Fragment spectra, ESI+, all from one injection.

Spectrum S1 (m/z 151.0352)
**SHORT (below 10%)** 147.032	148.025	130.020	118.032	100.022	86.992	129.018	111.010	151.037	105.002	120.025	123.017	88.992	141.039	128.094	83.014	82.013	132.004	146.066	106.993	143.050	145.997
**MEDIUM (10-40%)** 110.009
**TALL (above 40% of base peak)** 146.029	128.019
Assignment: Reads as magnesium adduct ion (MgC5H7N2O2+). (p = 0.56). Elutes at 0.3 min.

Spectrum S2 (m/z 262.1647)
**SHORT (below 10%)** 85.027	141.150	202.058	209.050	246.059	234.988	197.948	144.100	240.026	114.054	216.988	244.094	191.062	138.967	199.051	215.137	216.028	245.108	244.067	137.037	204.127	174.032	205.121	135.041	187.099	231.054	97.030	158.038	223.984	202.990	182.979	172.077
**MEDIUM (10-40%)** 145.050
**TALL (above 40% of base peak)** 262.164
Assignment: Best ion formula, uncertain: C12H24NO5+. The call may need more than this one scan. Elutes at 0.3 min.

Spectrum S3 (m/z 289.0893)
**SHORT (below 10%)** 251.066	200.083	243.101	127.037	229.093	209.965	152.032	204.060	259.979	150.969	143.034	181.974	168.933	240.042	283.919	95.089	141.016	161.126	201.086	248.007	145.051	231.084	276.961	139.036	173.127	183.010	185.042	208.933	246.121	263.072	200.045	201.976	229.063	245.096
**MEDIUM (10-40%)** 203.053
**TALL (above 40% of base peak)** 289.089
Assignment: The ion is C12H17O8+. A better scan would help confirm this. Elutes at 0.5 min.

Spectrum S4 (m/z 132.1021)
**SHORT (below 10%)** 88.042	87.098	113.963	102.969	100.940
**TALL (above 40% of base peak)** 132.102 [C6H14NO2+ precursor]	86.096 [C5H12N+]
Assignment: Tentatively Leucine, CC(C)CC(N)C(=O)O or a related isomer (C6H13NO2, [M+H]+). Likely class: Carboxylic acids and derivatives. (p = 0.61). Elutes at 0.4 min.
Structure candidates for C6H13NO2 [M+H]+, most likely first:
  Leucine, CC(C)CC(N)C(=O)O: 61%
  Isoleucine, CCC(C)C(N)C(=O)O: 7%
  not listed: 32%

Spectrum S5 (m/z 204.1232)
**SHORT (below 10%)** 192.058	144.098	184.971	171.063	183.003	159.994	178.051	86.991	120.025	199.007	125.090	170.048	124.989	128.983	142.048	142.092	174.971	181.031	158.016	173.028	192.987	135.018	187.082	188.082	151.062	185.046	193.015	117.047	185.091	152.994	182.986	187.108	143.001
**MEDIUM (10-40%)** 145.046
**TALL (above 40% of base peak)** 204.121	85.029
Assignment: The ion is C9H18NO4+. Elutes at 0.3 min.

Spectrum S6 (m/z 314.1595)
**SHORT (below 10%)** 251.069	271.102	150.071	284.987	255.964	273.020	216.971	196.011	149.014	296.914	199.998	267.007	149.840	202.113	271.066	101.026	248.981	271.016	294.009	122.066	210.986	81.043	294.928	288.999	291.015	191.026	208.048	234.962	252.922	266.976	293.038	307.019
**MEDIUM (10-40%)** 149.062	152.104
**TALL (above 40% of base peak)** 121.065 [C8H9O+]	314.160 [C15H24NO6+ precursor]
Assignment: The ion is C15H24NO6+. A better scan would help confirm this. (p = 0.95). Elutes at 0.4 min.

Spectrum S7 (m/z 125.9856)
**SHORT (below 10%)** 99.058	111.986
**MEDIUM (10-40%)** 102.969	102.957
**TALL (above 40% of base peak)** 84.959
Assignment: Reads as calcium adduct ion (CaC3H4NO2+). A better scan would help confirm this. (p = 0.83). Elutes at 0.4 min.

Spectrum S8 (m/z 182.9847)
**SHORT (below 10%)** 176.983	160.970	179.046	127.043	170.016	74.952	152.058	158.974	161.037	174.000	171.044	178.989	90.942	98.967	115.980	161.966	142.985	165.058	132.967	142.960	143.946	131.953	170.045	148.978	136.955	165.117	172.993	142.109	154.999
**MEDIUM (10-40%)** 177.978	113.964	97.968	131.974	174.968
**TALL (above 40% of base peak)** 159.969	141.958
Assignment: Likely inorganic or metal-containing ion. (p = 0.80). Elutes at 0.6 min.

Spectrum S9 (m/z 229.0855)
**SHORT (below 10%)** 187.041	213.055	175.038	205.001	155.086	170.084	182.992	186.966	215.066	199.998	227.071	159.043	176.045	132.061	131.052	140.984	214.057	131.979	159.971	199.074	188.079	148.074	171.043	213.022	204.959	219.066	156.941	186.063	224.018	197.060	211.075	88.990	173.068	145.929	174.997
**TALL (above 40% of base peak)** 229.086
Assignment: The ion is C14H13O3+. Elutes at 0.4 min.

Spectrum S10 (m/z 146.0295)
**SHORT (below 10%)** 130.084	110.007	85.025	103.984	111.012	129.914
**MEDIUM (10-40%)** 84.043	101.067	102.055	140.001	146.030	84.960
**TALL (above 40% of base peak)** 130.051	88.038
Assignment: Small ions: 88.038 C3H6NO2+. Elutes at 0.3 min.

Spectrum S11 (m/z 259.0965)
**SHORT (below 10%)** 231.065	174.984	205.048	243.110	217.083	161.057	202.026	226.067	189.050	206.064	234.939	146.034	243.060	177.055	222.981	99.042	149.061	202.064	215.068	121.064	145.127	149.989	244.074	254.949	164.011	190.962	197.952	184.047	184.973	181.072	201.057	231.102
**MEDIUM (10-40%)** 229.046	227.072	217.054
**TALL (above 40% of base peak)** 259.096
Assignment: Best ion formula, uncertain: C15H15O4+. Elutes at 0.4 min.

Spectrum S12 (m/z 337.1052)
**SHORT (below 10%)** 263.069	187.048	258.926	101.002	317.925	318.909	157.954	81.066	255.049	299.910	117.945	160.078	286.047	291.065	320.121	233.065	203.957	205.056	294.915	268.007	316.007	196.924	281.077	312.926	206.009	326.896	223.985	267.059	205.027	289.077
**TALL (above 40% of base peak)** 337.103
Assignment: Best ion formula, uncertain: C18H18NaO5+. Another ion of the same compound would help confirm this. Elutes at 0.5 min.

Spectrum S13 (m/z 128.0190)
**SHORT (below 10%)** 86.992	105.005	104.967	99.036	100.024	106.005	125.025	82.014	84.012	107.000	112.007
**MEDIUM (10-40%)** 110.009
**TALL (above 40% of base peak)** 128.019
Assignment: Neutral losses: H2O to 110.009, CO to 100.024, CH2O2 to 82.014. Elutes at 0.3 min.

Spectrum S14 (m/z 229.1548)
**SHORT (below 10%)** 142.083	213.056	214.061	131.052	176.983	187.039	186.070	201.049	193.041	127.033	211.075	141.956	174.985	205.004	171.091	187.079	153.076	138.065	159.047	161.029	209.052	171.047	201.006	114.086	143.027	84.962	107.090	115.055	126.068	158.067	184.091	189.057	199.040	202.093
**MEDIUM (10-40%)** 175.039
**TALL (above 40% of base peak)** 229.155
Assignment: Best ion formula, uncertain: C11H21N2O3+. A better scan would help confirm this. Elutes at 0.3 min.

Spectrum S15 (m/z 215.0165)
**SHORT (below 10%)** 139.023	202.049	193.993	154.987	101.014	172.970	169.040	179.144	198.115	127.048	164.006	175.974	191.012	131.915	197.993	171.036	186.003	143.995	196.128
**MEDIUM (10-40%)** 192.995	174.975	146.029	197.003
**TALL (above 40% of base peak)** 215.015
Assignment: The ion is C6H8NaO7+. Another ion of the same compound would help confirm this. Elutes at 0.3 min.

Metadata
Organism or sample type: Citrus sinensis
Mass spectrometer: maXis 4G
Preparation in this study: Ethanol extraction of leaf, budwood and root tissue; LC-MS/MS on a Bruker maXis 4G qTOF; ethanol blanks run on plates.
Disease rating: 0.5
Genotype: rootstock Sour Orange
Material: Roots
Strain: Parson Brown scion
Setting: orchard grove
Extract: ethanol
Project: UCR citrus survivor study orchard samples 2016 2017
